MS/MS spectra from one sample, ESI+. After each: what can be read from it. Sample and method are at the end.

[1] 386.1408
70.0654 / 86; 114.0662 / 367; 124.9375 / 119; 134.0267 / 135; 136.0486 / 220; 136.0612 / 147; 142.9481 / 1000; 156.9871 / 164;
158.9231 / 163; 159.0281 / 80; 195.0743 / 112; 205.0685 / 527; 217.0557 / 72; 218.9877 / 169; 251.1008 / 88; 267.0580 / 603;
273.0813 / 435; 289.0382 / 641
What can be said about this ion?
Small ions: 70.0654 C4H8N+. Observed at 0.3 min.

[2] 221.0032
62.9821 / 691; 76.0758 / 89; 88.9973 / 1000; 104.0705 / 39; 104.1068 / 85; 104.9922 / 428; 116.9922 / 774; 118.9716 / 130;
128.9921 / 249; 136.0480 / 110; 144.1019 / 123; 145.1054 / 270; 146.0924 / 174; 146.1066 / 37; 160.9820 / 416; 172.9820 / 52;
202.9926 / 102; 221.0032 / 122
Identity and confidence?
Neutral losses: H2O to 202.9926, C2H4O2 to 160.9820. Observed at 0.3 min.

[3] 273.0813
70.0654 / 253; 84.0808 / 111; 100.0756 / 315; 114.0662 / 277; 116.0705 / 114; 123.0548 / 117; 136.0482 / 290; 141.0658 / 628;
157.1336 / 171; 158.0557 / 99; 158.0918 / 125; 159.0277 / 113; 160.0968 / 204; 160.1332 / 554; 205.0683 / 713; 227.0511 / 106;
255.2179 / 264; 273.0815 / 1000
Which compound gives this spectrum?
Small ions: 158.0918 C6H12N3O2+, 141.0658 C6H9N2O2+, 116.0705 C5H10NO2+, 114.0662 C4H8N3O+, 70.0654 C4H8N+. Often a marker: 70.0654 (proline immonium); isomers are possible. Observed at 0.3 min.

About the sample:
Organism: Homo sapiens
MS platform: Q Exactive
Preparation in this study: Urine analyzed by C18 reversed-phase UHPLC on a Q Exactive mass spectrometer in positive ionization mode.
Material: urine
Clinical group: healthy
Method: C18 RP-UHPLC positive mode, Q Exactive
Title: SEED Grants - - Urine
